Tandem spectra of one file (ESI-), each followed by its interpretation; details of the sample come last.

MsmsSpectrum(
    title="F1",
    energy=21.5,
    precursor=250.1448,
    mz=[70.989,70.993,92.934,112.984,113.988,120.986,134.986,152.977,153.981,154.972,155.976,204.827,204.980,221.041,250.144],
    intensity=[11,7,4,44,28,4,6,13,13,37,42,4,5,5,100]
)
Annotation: Reads as inorganic or metal-containing ion. The spectrum may be mixed. It comes off at 36.1 min.

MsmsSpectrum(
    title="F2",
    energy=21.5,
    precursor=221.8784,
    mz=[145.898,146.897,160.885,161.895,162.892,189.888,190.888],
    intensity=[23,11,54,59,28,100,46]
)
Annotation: Reads as inorganic or metal-containing ion. It comes off at 36.1 min.

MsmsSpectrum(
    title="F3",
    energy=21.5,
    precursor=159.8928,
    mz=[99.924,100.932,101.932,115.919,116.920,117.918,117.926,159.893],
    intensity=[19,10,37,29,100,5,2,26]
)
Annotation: Reads as inorganic or metal-containing ion. The spectrum may be mixed. It comes off at 36.1 min.

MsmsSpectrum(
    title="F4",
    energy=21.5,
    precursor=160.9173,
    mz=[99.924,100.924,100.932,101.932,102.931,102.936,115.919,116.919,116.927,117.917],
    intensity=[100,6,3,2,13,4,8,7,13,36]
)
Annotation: Reads as inorganic or metal-containing ion. The spectrum may be mixed. It comes off at 36.1 min.

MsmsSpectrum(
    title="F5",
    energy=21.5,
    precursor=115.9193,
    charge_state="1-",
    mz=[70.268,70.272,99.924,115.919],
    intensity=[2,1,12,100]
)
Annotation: Reads as inorganic or metal-containing ion. This scan alone may not settle the call. It comes off at 36.1 min.

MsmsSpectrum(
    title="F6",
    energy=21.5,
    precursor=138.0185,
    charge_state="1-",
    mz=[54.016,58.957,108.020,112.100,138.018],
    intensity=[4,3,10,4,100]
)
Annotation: Reads as inorganic or metal-containing ion. This scan alone may not settle the call. It comes off at 36.1 min.

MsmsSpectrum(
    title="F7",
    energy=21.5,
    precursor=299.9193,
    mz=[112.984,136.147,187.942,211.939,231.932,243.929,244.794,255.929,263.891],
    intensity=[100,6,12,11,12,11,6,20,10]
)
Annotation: Reads as inorganic or metal-containing ion. The spectrum may be mixed. It comes off at 36.1 min.

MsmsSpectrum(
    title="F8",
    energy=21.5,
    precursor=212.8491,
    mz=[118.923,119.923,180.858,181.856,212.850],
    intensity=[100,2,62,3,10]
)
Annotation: Reads as inorganic or metal-containing ion. The spectrum may be mixed. It comes off at 36.2 min.

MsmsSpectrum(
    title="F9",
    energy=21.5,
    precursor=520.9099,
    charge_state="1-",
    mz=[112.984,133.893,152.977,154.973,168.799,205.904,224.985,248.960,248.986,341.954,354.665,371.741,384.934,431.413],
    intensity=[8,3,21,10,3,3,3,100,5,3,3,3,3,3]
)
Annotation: Reads as inorganic or metal-containing ion. It comes off at 36.1 min.

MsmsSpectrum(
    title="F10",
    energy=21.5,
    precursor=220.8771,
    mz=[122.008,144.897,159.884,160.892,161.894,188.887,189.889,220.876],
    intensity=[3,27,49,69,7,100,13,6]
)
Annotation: Reads as inorganic or metal-containing ion. It comes off at 36.1 min.

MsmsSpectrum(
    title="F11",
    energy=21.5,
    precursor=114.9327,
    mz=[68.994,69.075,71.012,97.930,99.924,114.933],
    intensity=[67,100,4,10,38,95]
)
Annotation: Reads as inorganic or metal-containing ion. This scan alone may not settle the call. The spectrum may be mixed. It comes off at 36.1 min.

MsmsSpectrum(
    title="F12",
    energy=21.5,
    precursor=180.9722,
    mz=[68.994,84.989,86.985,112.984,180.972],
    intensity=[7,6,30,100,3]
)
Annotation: Reads as inorganic or metal-containing ion. It comes off at 36.1 min.

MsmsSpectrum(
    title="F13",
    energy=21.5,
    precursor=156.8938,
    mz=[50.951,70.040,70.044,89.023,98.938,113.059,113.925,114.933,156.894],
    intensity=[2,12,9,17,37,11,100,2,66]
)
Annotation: Reads as inorganic or metal-containing ion. The spectrum may be mixed. It comes off at 36.1 min.

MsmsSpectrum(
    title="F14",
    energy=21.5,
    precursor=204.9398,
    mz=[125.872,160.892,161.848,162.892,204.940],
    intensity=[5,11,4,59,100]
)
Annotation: Reads as inorganic or metal-containing ion. It comes off at 36.1 min.

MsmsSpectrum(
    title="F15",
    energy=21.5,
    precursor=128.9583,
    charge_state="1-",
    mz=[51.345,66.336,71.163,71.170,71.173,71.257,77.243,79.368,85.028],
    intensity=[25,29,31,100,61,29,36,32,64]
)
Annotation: Reads as inorganic or metal-containing ion. This scan alone may not settle the call. The spectrum may be mixed. It comes off at 36.1 min.

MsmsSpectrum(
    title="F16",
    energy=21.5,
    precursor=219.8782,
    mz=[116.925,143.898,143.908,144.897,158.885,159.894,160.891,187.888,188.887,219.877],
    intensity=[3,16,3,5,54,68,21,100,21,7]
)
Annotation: Reads as inorganic or metal-containing ion. It comes off at 36.1 min.

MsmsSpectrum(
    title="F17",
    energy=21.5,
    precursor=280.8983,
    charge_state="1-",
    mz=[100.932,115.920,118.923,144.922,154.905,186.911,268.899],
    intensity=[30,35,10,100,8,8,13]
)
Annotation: Reads as inorganic or metal-containing ion. It comes off at 36.1 min.

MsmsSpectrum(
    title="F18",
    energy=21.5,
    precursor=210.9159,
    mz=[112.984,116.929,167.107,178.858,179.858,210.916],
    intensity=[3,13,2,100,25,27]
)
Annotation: Reads as inorganic or metal-containing ion. The spectrum may be mixed. It comes off at 36.1 min.

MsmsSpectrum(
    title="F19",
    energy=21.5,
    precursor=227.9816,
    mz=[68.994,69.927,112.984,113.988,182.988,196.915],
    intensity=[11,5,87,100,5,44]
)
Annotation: Reads as inorganic or metal-containing ion. It comes off at 36.1 min.

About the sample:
Organism or sample type: Solanum lycopersicum
Mass spectrometer: Thermo Q Exactive Plus Orbitrap
Preparation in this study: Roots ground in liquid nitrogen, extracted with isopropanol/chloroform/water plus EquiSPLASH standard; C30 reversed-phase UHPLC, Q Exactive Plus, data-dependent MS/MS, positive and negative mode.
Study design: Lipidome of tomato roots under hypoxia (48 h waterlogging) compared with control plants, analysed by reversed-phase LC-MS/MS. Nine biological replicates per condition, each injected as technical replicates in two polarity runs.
Sample metadata: method: C30 reversed phase, negative mode; material: roots; treatment: hypoxia (48 h waterlogging); strain: Moneymaker; extract: isopropanol/chloroform/methanol lipid extraction
Title: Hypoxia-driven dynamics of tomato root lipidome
